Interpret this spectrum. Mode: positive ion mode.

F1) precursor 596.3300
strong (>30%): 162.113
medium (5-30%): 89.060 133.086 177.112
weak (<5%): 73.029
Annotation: By mass alone: 162.113 C7H16NO3+, 133.086 C6H13O3+, 89.060 C4H9O2+. Retention 5.6 min.

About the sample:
Source: Homo sapiens
Instrument: Q Exactive
Study design: Human stool samples from people with inflammatory bowel disease were analysed by untargeted LC-MS/MS in positive mode. The set includes solvent blanks, washes, standard mixes and a QC.
Preparation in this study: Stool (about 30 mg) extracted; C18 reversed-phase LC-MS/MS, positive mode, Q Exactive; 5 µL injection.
Sample: method: C18 reversed-phase, positive mode, Q Exactive; clinical group: inflammatory bowel disease; material: feces
Study: SEED - Hyperbaric
Tags: stool
Repository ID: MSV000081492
